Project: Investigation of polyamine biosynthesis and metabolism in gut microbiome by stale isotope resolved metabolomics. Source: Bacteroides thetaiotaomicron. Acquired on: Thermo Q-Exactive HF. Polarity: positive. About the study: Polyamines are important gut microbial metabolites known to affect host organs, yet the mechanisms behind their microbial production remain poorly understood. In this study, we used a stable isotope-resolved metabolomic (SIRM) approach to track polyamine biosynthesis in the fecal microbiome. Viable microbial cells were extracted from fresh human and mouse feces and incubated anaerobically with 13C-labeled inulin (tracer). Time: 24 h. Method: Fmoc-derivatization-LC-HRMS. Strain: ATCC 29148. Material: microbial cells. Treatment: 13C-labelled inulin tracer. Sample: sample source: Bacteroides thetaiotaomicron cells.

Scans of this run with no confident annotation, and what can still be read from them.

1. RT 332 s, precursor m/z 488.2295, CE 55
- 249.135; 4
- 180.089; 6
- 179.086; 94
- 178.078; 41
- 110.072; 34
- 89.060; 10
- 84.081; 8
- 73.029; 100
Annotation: Small ions: 110.072 C5H8N3+, 89.060 C4H9O2+, 84.081 C5H10N+, 73.029 C3H5O2+. Ranked ion formulas (unconfirmed): C27H30N5O4+ (94% of fragment height). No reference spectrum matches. The spectrum may be mixed.

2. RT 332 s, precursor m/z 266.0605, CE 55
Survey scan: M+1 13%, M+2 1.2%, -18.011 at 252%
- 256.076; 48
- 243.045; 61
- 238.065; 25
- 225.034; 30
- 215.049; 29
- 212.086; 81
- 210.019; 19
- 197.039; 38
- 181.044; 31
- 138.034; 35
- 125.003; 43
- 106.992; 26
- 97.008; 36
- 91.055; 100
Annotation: Precursor loses CO to 238.065. Small ions: 91.055 C7H7+. No confident formula. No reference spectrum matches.

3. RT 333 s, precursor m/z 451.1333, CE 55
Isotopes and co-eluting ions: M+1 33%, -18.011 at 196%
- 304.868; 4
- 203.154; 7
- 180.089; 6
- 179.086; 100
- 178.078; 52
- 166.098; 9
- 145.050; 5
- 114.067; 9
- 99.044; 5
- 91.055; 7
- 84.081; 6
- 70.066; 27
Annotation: Small ions: 166.098 C8H12N3O+, 114.067 C4H8N3O+, 91.055 C7H7+, 84.081 C5H10N+, 70.066 C4H8N+. No confident formula. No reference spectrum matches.

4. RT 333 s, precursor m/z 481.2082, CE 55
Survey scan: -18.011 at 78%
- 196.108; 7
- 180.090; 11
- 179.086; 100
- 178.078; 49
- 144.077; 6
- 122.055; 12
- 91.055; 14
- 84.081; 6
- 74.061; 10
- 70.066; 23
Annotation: Small ions: 144.077 C5H10N3O2+, 91.055 C7H7+, 84.081 C5H10N+, 74.061 C3H8NO+, 70.066 C4H8N+. No confident formula. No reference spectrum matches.

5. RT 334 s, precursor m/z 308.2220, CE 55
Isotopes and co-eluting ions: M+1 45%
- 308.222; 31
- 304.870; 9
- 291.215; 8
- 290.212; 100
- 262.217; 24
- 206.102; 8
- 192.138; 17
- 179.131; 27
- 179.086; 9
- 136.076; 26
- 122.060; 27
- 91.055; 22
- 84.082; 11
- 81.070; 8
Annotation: Composition C18H30NO3+; not identified further. (p = 0.99).
Peaks: 308.222: C18H30NO3+ precursor | 262.217: C17H28NO+ | 192.138: C12H18NO+ | 179.131: C11H17NO+• | 136.076: C8H10NO+ | 122.060: C7H8NO+ | 91.055: C7H7+ | 84.082: C5H10N+ | 81.070: C6H9+

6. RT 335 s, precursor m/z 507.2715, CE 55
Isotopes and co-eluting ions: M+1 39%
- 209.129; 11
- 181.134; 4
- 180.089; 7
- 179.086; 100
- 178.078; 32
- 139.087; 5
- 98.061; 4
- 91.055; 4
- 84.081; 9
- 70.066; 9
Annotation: Small ions: 139.087 C7H11N2O+, 84.081 C5H10N+, 70.066 C4H8N+. Ranked ion formulas (unconfirmed): C27H35N6O4+ (84% of fragment height). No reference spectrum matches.

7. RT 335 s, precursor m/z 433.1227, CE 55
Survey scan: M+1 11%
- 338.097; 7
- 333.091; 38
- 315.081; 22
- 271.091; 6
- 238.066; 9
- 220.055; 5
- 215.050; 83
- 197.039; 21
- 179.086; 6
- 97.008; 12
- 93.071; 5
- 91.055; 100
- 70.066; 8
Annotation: Small ions: 93.071 C7H9+, 91.055 C7H7+, 70.066 C4H8N+. No confident formula. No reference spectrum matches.

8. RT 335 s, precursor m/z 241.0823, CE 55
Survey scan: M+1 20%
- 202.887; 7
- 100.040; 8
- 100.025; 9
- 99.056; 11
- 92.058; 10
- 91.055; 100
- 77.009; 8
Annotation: Ranked ion formulas (unconfirmed): C10H13N2O5+ (42% of fragment height). Top candidate: [M+H]+ of C10H12N2O5. Under C10H13N2O5+: fragment formulas: 100.040 C4H6NO2+, 99.056 C4H7N2O+, 91.055 C7H7+. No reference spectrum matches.

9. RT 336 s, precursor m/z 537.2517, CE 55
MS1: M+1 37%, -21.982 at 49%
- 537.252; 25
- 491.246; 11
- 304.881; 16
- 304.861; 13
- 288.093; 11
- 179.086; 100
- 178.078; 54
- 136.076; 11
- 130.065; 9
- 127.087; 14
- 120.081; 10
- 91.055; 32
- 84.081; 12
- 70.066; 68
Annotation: Small ions: 136.076 C8H10NO+, 130.065 C9H8N+, 127.087 C6H11N2O+, 120.081 C8H10N+, 91.055 C7H7+, 84.081 C5H10N+, 70.066 C4H8N+. No confident formula. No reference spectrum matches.

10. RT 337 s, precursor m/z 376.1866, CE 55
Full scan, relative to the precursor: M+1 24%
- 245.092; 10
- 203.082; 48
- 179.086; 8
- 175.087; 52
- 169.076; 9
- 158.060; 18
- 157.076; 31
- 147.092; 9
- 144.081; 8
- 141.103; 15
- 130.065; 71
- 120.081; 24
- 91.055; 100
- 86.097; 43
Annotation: Likely formula C19H25N3O5 ([M+H]+, ion C19H26N3O5+). Likely class: Carboxylic acids and derivatives. (p = 0.82).
Peaks: 203.082: C11H11N2O2+ | 179.086: C14H11+ | 175.087: C10H11N2O+ | 169.076: C11H9N2+ | 158.060: C10H8NO+ | 157.076: C10H9N2+ | 147.092: C9H11N2+ | 144.081: C10H10N+ | 141.103: C7H13N2O+ | 130.065: C9H8N+ | 120.081: C8H10N+ | 91.055: C7H7+ | 86.097: C5H12N+

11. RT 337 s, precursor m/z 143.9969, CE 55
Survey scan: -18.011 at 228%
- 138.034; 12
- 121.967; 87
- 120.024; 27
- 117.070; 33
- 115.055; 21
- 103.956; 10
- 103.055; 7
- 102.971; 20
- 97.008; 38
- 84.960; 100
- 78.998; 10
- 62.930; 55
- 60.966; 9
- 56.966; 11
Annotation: No confident formula. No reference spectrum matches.

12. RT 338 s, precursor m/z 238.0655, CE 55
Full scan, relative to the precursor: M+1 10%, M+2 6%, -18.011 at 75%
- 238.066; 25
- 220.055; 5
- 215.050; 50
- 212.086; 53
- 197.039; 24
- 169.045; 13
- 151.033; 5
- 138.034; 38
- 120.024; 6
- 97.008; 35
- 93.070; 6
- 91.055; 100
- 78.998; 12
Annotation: Small ions: 93.070 C7H9+, 91.055 C7H7+. No confident formula. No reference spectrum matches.

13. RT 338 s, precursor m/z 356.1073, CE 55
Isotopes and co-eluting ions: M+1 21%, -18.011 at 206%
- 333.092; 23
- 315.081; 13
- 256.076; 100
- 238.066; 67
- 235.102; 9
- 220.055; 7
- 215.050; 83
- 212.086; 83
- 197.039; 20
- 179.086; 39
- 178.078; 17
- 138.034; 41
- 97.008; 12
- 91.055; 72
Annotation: Small ions: 91.055 C7H7+. No confident formula. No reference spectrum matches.

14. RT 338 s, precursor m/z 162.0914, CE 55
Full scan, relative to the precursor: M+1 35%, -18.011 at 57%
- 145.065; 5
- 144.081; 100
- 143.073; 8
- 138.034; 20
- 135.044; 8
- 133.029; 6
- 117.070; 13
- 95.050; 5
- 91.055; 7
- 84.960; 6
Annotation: Precursor loses H2O to 144.081, CH3NO to 117.070. Small ions: 144.081 C10H10N+, 117.070 C9H9+, 95.050 C6H7O+, 91.055 C7H7+. No confident formula. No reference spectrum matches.

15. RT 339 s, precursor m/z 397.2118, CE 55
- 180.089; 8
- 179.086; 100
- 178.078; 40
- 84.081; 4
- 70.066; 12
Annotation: Tentative composition C23H29N2O4+. (p = 0.64) The spectrum may be mixed.
Peaks: 179.086: C14H11+ | 178.078: C14H10+• | 84.081: C5H10N+ | 70.066: C4H8N+
Candidates, with the chance of each: CN(C)CCCCC(NC(=O)OCC1c2ccccc2-c2ccccc21)C(=O)O as [M+H]+: 0.27 | C[N+](C)(C)CCCC(NC(=O)OCC1c2ccccc2-c2ccccc21)C(=O)O as [M]+: 0.15 | none of these: 0.58
